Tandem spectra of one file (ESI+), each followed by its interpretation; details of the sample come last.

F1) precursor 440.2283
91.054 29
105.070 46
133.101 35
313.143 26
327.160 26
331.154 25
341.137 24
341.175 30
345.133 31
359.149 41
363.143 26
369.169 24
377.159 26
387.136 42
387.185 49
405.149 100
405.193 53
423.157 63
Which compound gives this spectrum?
Likely formula C22H30O8 ([M+NH4]+, ion C22H34NO8+). A better scan would help confirm this. Estimated probability 0.78. It comes off at 342 s.
Assigned peaks: 91.054 C7H7+ | 105.070 C8H9+ | 313.143 C19H21O4+ (loss of C3H13NO4) | 327.160 C20H23O4+ (loss of C2H11NO4) | 331.154 C19H23O5+ (loss of C3H11NO3) | 341.137 C20H21O5+ (loss of C2H13NO3) | 341.175 C21H25O4+ (loss of CH9NO4) | 345.133 C19H21O6+ (loss of C3H13NO2) | 359.149 C20H23O6+ (loss of C2H11NO2) | 363.143 C19H23O7+ (loss of C3H11NO) | 369.169 C22H25O5+ (loss of H9NO3) | 377.159 C20H25O7+ (loss of C2H9NO)

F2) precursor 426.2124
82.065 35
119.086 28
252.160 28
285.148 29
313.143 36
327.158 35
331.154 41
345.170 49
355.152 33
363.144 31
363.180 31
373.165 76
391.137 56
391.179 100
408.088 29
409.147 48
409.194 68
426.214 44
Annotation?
Composition C21H32NO8+; not identified further. Estimated probability 1.00. It comes off at 339 s.
Assigned peaks: 119.086 C9H11+ | 252.160 C14H22NO3+ (loss of C7H10O5) | 285.148 C18H21O3+ (loss of C3H11NO5) | 313.143 C19H21O4+ (loss of C2H11NO4) | 327.158 C20H23O4+ (loss of CH9NO4) | 331.154 C19H23O5+ (loss of C2H9NO3) | 345.170 C20H25O5+ (loss of CH7NO3) | 355.152 C21H23O5+ (loss of H9NO3) | 363.144 C19H23O7+ (loss of C2H9NO) | 363.180 C20H27O6+ (loss of CH5NO2) | 373.165 C21H25O6+ (loss of 2 H2O + NH3) | 426.214 C21H32NO8+ (precursor)

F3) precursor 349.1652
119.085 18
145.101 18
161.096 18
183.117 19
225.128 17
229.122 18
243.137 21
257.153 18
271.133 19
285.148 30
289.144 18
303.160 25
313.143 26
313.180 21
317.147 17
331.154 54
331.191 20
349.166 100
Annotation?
Likely formula C19H24O6 ([M+H]+, ion C19H25O6+). Estimated probability 0.86. It comes off at 359 s.
Assigned peaks: 119.085 C9H11+ | 161.096 C11H13O+ (loss of C8H12O5) | 183.117 C14H15+ (loss of C5H10O6) | 225.128 C16H17O+ (loss of C3H8O5) | 229.122 C15H17O2+ (loss of C4H8O4) | 243.137 C16H19O2+ (loss of C3H6O4) | 257.153 C17H21O2+ (loss of C2H4O4) | 271.133 C17H19O3+ (loss of C2H6O3) | 285.148 C18H21O3+ (loss of CH2O2 + H2O) | 289.144 C17H21O4+ (loss of C2H4O2) | 303.160 C18H23O4+ (loss of CH2O2) | 313.143 C19H21O4+ (loss of 2 H2O) | 331.154 C19H23O5+ (loss of H2O) | 349.166 C19H25O6+ (precursor)

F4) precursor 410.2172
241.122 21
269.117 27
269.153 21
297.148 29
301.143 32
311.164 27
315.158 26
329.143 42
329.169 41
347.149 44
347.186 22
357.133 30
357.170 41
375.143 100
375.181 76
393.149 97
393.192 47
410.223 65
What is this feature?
Losses from the precursor: H2O + NH3 to 375.181. No formula scored well. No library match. It comes off at 351 s.

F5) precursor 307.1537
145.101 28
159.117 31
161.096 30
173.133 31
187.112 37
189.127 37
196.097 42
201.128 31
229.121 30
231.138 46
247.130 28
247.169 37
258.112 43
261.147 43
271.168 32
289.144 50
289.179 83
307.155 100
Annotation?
Composition C17H23O5+; not identified further. Estimated probability 1.00. It comes off at 349 s.
Assigned peaks: 159.117 C12H15+ (loss of C5H8O5) | 161.096 C11H13O+ (loss of C6H10O4) | 173.133 C13H17+ (loss of C4H6O5) | 187.112 C13H15O+ (loss of C4H8O4) | 189.127 C13H17O+ (loss of C4H6O4) | 201.128 C14H17O+ (loss of C3H6O4) | 229.121 C15H17O2+ (loss of C2H6O3) | 231.138 C15H19O2+ (loss of C2H4O3) | 261.147 C16H21O3+ (loss of CH2O2) | 289.144 C17H21O4+ (loss of H2O) | 307.155 C17H23O5+ (precursor)

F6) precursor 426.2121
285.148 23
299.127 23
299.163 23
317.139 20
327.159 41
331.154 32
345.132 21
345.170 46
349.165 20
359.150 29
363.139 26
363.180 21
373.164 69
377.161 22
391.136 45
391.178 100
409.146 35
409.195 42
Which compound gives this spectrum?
Likely formula C21H28O8 ([M+NH4]+, ion C21H32NO8+). Estimated probability 0.94. It comes off at 345 s.
Assigned peaks: 285.148 C18H21O3+ (loss of C3H11NO5) | 299.127 C18H19O4+ (loss of C3H13NO4) | 299.163 C19H23O3+ (loss of C2H9NO5) | 317.139 C18H21O5+ (loss of C3H11NO3) | 327.159 C20H23O4+ (loss of CH9NO4) | 331.154 C19H23O5+ (loss of C2H9NO3) | 345.132 C19H21O6+ (loss of C2H11NO2) | 345.170 C20H25O5+ (loss of CH7NO3) | 349.165 C19H25O6+ (loss of C2H7NO2) | 359.150 C20H23O6+ (loss of CH9NO2) | 363.180 C20H27O6+ (loss of CH5NO2) | 373.164 C21H25O6+ (loss of 2 H2O + NH3) | 377.161 C20H25O7+ (loss of CH7NO)

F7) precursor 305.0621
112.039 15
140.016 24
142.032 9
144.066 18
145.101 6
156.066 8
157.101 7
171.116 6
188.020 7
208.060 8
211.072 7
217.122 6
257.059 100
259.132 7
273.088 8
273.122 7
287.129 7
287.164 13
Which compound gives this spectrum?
Losses from the precursor: CH4S to 257.059. Fragments with one fitting formula: 144.066 C6H10NO3+, 112.039 C5H6NO2+. Tentative formulas, best first: C11H17N2O4S2+ (score 0.18, explains 63%). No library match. It comes off at 348 s.

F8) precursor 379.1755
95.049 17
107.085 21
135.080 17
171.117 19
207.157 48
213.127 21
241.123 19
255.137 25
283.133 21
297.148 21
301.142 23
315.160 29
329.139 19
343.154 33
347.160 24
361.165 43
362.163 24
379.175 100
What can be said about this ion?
Likely formula C20H26O7 ([M+H]+, ion C20H27O7+). Likely class: Prenol lipids. Estimated probability 0.92. It comes off at 337 s.
Assigned peaks: 95.049 C6H7O+ | 107.085 C8H11+ | 171.117 C13H15+ | 213.127 C15H17O+ (loss of C5H10O6) | 241.123 C16H17O2+ (loss of C4H10O5) | 255.137 C17H19O2+ (loss of C3H8O5) | 283.133 C18H19O3+ (loss of C2H8O4) | 297.148 C19H21O3+ (loss of CH6O4) | 301.142 C18H21O4+ (loss of C2H6O3) | 315.160 C19H23O4+ (loss of CH2O2 + H2O) | 329.139 C19H21O5+ (loss of CH6O2) | 343.154 C20H23O5+ (loss of 2 H2O) | 361.165 C20H25O6+ (loss of H2O) | 379.175 C20H27O7+ (precursor)

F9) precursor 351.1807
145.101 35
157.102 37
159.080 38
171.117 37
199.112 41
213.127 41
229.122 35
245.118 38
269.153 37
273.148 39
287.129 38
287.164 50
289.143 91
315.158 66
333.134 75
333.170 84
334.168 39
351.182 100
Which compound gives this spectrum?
Likely formula C19H26O6 ([M+H]+, ion C19H27O6+). Estimated probability 0.84. It comes off at 340 s.
Assigned peaks: 157.102 C12H13+ (loss of C7H14O6) | 159.080 C11H11O+ (loss of C8H16O5) | 171.117 C13H15+ (loss of C6H12O6) | 199.112 C14H15O+ (loss of C5H12O5) | 213.127 C15H17O+ (loss of C4H10O5) | 229.122 C15H17O2+ (loss of C4H10O4) | 245.118 C15H17O3+ (loss of C4H10O3) | 269.153 C18H21O2+ (loss of CH6O4) | 273.148 C17H21O3+ (loss of C2H6O3) | 287.129 C17H19O4+ (loss of C2H8O2) | 287.164 C18H23O3+ (loss of CH2O2 + H2O) | 289.143 C17H21O4+ (loss of C2H6O2) | 315.158 C19H23O4+ (loss of 2 H2O) | 333.170 C19H25O5+ (loss of H2O) | 351.182 C19H27O6+ (precursor)

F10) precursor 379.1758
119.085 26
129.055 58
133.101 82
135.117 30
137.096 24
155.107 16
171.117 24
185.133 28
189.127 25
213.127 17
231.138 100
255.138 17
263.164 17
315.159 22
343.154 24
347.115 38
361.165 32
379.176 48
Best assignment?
Likely formula C20H26O7 ([M+H]+, ion C20H27O7+). Estimated probability 0.87. It comes off at 356 s.
Assigned peaks: 119.085 C9H11+ | 129.055 C6H9O3+ | 135.117 C10H15+ | 137.096 C9H13O+ | 155.107 C9H15O2+ | 171.117 C13H15+ | 185.133 C14H17+ (loss of C6H10O7) | 189.127 C13H17O+ (loss of C7H10O6) | 213.127 C15H17O+ (loss of C5H10O6) | 231.138 C15H19O2+ (loss of C5H8O5) | 255.138 C17H19O2+ (loss of C3H8O5) | 263.164 C16H23O3+ (loss of C4H4O4) | 315.159 C19H23O4+ (loss of CH2O2 + H2O) | 343.154 C20H23O5+ (loss of 2 H2O) | 361.165 C20H25O6+ (loss of H2O) | 379.176 C20H27O7+ (precursor)

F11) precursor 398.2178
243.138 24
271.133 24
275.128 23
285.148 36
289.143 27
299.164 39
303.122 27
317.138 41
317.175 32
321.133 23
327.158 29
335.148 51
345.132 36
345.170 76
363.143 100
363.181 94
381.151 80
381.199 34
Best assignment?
Likely formula C20H28O7 ([M+NH4]+, ion C20H32NO7+). Estimated probability 0.96. It comes off at 336 s.
Assigned peaks: 271.133 C17H19O3+ (loss of C3H13NO4) | 285.148 C18H21O3+ (loss of C2H11NO4) | 289.143 C17H21O4+ (loss of C3H11NO3) | 299.164 C19H23O3+ (loss of CH9NO4) | 303.122 C17H19O5+ (loss of C3H13NO2) | 317.138 C18H21O5+ (loss of C2H11NO2) | 317.175 C19H25O4+ (loss of CH7NO3) | 321.133 C17H21O6+ (loss of C3H11NO) | 327.158 C20H23O4+ (loss of H9NO3) | 335.148 C18H23O6+ (loss of C2H9NO) | 345.170 C20H25O5+ (loss of 2 H2O + NH3) | 363.181 C20H27O6+ (loss of H2O + NH3)

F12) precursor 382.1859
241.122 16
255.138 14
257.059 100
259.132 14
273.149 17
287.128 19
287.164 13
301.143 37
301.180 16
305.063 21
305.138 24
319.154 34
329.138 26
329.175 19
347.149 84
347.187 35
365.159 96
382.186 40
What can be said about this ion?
Likely formula C19H24O7 ([M+NH4]+, ion C19H28NO7+). Estimated probability 0.97. It comes off at 360 s.
Assigned peaks: 241.122 C16H17O2+ (loss of C3H11NO5) | 255.138 C17H19O2+ (loss of C2H9NO5) | 259.132 C16H19O3+ (loss of C3H9NO4) | 273.149 C17H21O3+ (loss of C2H7NO4) | 287.128 C17H19O4+ (loss of C2H9NO3) | 287.164 C18H23O3+ (loss of CH5NO4) | 301.143 C18H21O4+ (loss of CH7NO3) | 305.138 C17H21O5+ (loss of C2H7NO2) | 319.154 C18H23O5+ (loss of CH5NO2) | 329.138 C19H21O5+ (loss of 2 H2O + NH3) | 347.149 C19H23O6+ (loss of H2O + NH3) | 365.159 C19H25O7+ (loss of NH3) | 382.186 C19H28NO7+ (precursor)

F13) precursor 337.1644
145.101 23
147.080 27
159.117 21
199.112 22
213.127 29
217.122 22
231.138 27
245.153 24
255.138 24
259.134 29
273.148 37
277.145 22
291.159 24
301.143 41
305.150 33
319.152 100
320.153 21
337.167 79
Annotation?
Losses from the precursor: 2 H2O to 301.143, CH2O2 to 291.159, CH2O2 + H2O to 273.148. Fragments with one fitting formula: 159.117 C12H15+. No formula scored well. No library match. It comes off at 338 s.

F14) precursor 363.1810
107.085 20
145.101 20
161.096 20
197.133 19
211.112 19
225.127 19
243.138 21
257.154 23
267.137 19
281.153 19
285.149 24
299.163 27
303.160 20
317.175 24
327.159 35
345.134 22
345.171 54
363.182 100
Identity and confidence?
Likely formula C20H26O6 ([M+H]+, ion C20H27O6+). Estimated probability 0.89. It comes off at 356 s.
Assigned peaks: 107.085 C8H11+ | 161.096 C11H13O+ | 197.133 C15H17+ (loss of C5H10O6) | 211.112 C15H15O+ (loss of C5H12O5) | 225.127 C16H17O+ (loss of C4H10O5) | 243.138 C16H19O2+ (loss of C4H8O4) | 257.154 C17H21O2+ (loss of C3H6O4) | 267.137 C18H19O2+ (loss of C2H8O4) | 281.153 C19H21O2+ (loss of CH6O4) | 285.149 C18H21O3+ (loss of C2H6O3) | 299.163 C19H23O3+ (loss of CH2O2 + H2O) | 303.160 C18H23O4+ (loss of C2H4O2) | 317.175 C19H25O4+ (loss of CH2O2) | 327.159 C20H23O4+ (loss of 2 H2O) | 345.171 C20H25O5+ (loss of H2O) | 363.182 C20H27O6+ (precursor)

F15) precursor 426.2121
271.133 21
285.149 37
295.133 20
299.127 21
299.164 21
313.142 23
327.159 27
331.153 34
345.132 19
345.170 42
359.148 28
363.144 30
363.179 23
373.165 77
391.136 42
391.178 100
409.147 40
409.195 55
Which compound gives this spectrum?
Likely formula C21H28O8 ([M+NH4]+, ion C21H32NO8+). Estimated probability 0.93. It comes off at 351 s.
Assigned peaks: 285.149 C18H21O3+ (loss of C3H11NO5) | 295.133 C19H19O3+ (loss of C2H13NO5) | 299.127 C18H19O4+ (loss of C3H13NO4) | 299.164 C19H23O3+ (loss of C2H9NO5) | 313.142 C19H21O4+ (loss of C2H11NO4) | 327.159 C20H23O4+ (loss of CH9NO4) | 331.153 C19H23O5+ (loss of C2H9NO3) | 345.132 C19H21O6+ (loss of C2H11NO2) | 345.170 C20H25O5+ (loss of CH7NO3) | 359.148 C20H23O6+ (loss of CH9NO2) | 363.144 C19H23O7+ (loss of C2H9NO) | 363.179 C20H27O6+ (loss of CH5NO2) | 373.165 C21H25O6+ (loss of 2 H2O + NH3)

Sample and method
Source given for the study: environmental samples
Instrument: Q Exactive
Method: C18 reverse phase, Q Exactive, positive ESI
Extract: solid phase extraction (PPL), methanol
Material: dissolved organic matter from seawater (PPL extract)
Study: Lab ETNP 2017 and 2018
Keywords: DOM, marine metabolomes
Accession: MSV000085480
